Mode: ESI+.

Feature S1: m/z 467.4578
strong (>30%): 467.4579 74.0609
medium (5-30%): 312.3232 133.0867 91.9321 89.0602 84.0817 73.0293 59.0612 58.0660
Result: By mass alone: 89.0602 C4H9O2+, 84.0817 C5H10N+, 74.0609 C3H8NO+, 73.0293 C3H5O2+, 59.0612 C2H7N2+, 58.0660 C3H8N+. No formula scored well. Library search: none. Eluted at 9.2 min.

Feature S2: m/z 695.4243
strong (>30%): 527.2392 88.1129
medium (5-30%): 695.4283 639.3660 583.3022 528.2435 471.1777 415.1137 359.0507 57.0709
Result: Mass differences fit C4H8 to 639.3660. By mass alone: 88.1129 C5H14N+, 57.0709 C4H9+. No formula scored well. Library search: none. Eluted at 12.3 min.

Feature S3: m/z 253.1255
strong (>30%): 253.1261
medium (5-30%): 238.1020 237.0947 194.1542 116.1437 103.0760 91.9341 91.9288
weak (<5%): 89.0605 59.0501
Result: By mass alone: 89.0605 C4H9O2+, 59.0501 C3H7O+. Possible markers: 89.0605 (polyethylene glycol unit). No formula scored well. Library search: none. Eluted at 5.5 min.

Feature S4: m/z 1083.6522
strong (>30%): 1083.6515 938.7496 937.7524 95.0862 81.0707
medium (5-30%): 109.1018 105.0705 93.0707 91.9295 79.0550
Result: By mass alone: 109.1018 C8H13+, 105.0705 C8H9+, 95.0862 C7H11+, 93.0707 C7H9+, 81.0707 C6H9+, 79.0550 C6H7+. No formula scored well. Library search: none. Eluted at 14.9 min.

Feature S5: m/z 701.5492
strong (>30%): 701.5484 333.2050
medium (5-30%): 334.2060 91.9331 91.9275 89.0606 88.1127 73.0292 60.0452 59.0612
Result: C45H74NaO4+; most likely C45H74O4 as [M+Na]+. No structure assigned. Another ion of the same compound would help confirm this. (p = 0.74). Eluted at 14.8 min.
Fragment ions: 73.0292 C3H5O2+; 333.2050 C18H30NaO4+; 701.5484 C45H74NaO4+ precursor

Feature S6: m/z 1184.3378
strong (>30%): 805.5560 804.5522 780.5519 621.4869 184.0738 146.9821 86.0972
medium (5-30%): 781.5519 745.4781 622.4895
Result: By mass alone: 86.0972 C5H12N+. No formula scored well. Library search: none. Eluted at 12.4 min.

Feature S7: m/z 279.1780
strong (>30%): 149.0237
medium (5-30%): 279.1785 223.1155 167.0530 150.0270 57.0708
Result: Mass differences fit C4H8 to 223.1155. By mass alone: 57.0708 C4H9+. No formula scored well. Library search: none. Eluted at 5.4 min.

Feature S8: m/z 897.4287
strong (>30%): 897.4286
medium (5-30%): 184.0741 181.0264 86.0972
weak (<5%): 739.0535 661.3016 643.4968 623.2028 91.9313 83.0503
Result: By mass alone: 86.0972 C5H12N+, 83.0503 C5H7O+. No formula scored well. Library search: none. Eluted at 8.4 min.

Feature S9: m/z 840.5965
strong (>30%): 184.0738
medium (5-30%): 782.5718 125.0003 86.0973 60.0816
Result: By mass alone: 86.0973 C5H12N+, 60.0816 C3H10N+. No formula scored well. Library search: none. Eluted at 11.7 min.

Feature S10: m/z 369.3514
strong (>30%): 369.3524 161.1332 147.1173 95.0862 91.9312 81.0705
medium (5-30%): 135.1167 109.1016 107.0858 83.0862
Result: Composition C27H45+; not identified further. Likely class: Steroids and steroid derivatives. (p = 1.00). Eluted at 12.5 min.
Fragment ions: 81.0705 C6H9+; 83.0862 C6H11+; 95.0862 C7H11+; 107.0858 C8H11+; 109.1016 C8H13+; 135.1167 C10H15+; 147.1173 C11H15+; 161.1332 C12H17+; 369.3524 C27H45+ precursor

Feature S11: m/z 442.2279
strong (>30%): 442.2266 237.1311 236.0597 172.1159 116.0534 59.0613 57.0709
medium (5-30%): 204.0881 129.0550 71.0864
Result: By mass alone: 71.0864 C5H11+, 59.0613 C2H7N2+, 57.0709 C4H9+. No formula scored well. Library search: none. Eluted at 6.3 min.

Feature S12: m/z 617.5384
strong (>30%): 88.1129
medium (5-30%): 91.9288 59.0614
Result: By mass alone: 88.1129 C5H14N+, 59.0614 C2H7N2+. No formula scored well. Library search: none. Eluted at 6.5 min.

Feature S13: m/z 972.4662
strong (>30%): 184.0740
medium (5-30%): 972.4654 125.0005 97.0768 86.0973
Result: By mass alone: 97.0768 C5H9N2+, 86.0973 C5H12N+. No formula scored well. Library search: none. Eluted at 8.5 min.

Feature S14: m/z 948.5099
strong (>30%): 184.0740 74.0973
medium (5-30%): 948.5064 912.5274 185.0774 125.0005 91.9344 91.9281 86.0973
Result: By mass alone: 86.0973 C5H12N+, 74.0973 C4H12N+. No formula scored well. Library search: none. Eluted at 8.4 min.

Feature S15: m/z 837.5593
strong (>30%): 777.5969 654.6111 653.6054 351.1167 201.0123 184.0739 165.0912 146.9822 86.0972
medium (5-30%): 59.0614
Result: By mass alone: 86.0972 C5H12N+, 59.0614 C2H7N2+. No formula scored well. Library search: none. Eluted at 14.2 min.

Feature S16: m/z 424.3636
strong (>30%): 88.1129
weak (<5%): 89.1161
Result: By mass alone: 88.1129 C5H14N+. Candidate ion formulas, none certain: C26H50NOS+ 0.10. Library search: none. Eluted at 6.9 min.

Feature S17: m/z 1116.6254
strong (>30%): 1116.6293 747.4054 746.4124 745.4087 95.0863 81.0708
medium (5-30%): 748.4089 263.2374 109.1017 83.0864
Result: By mass alone: 109.1017 C8H13+, 95.0863 C7H11+, 83.0864 C6H11+, 81.0708 C6H9+. No formula scored well. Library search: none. Eluted at 15.8 min.

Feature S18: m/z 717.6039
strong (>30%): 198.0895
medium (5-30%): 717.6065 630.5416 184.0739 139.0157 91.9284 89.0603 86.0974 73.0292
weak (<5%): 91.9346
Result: By mass alone: 89.0603 C4H9O2+, 86.0974 C5H12N+, 73.0292 C3H5O2+. No formula scored well. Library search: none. Eluted at 12.0 min.

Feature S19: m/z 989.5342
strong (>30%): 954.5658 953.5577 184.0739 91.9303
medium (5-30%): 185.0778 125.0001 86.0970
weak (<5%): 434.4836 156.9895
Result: Mass differences fit HCl to 953.5577. By mass alone: 86.0970 C5H12N+. No formula scored well. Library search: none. Eluted at 9.0 min.

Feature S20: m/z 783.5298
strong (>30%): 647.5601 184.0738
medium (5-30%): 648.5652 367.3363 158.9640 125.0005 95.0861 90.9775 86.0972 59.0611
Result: By mass alone: 95.0861 C7H11+, 86.0972 C5H12N+, 59.0611 C2H7N2+. No formula scored well. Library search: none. Eluted at 14.9 min.

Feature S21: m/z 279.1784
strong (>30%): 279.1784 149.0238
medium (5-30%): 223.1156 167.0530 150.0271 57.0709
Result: Mass differences fit C4H8 to 223.1156. By mass alone: 57.0709 C4H9+. No formula scored well. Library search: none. Eluted at 8.2 min.

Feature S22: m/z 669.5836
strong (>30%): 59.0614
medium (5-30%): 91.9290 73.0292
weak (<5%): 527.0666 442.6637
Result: Ion formula probably C39H77N2O6+. Another ion of the same compound would help confirm this. (p = 0.74). Eluted at 12.3 min.
Fragment ions: 59.0614 C2H7N2+; 73.0292 C3H5O2+

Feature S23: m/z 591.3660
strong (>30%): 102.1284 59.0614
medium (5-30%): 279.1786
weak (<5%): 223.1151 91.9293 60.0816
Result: By mass alone: 102.1284 C6H16N+, 59.0614 C2H7N2+. No formula scored well. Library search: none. Eluted at 5.5 min.

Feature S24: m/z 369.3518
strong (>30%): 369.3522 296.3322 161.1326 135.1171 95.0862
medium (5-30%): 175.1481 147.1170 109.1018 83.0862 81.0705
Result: Tentatively 5-beta-cholestan-3-beta,6-beta-diol, CC(C)CCCC(C)C1CCC2C3CC(O)C4CC(O)CCC4(C)C3CCC12C or a related isomer (C27H48O2, [M+H-2H2O]+). (p = 0.66). Eluted at 13.9 min.
Fragment ions: 81.0705 C6H9+; 83.0862 C6H11+; 95.0862 C7H11+; 109.1018 C8H13+; 135.1171 C10H15+; 147.1170 C11H15+; 161.1326 C12H17+; 175.1481 C13H19+; 369.3522 C27H45+ precursor

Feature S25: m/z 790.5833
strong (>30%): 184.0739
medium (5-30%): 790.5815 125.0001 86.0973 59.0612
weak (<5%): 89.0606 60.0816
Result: By mass alone: 86.0973 C5H12N+, 59.0612 C2H7N2+. No formula scored well. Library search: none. Eluted at 12.1 min.

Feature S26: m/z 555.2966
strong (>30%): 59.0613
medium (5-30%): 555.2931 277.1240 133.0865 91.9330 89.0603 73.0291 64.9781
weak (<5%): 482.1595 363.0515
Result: By mass alone: 89.0603 C4H9O2+, 73.0291 C3H5O2+, 59.0613 C2H7N2+. Possible markers: 89.0603 (polyethylene glycol unit). No formula scored well. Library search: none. Eluted at 8.3 min.

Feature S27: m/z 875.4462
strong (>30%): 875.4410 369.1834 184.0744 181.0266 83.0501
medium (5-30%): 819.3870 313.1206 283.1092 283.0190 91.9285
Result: Mass differences fit C4H8 to 819.3870. By mass alone: 83.0501 C5H7O+. No formula scored well. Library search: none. Eluted at 7.3 min.

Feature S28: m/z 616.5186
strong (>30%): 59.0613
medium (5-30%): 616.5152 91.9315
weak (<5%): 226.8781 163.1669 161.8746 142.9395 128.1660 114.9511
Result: Ion formula probably C36H66N5O3+. Another ion of the same compound would help confirm this. (p = 0.82). Eluted at 8.3 min.
Fragment ions: 59.0613 C2H7N2+; 616.5152 C36H66N5O3+ precursor

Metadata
Source: Homo sapiens
Mass spectrometer: Q-Exactive
Preparation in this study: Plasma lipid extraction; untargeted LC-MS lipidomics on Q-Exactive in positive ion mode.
Method: positive mode LC-MS, Q-Exactive
Clinical group: normal control
Material: plasma
Study: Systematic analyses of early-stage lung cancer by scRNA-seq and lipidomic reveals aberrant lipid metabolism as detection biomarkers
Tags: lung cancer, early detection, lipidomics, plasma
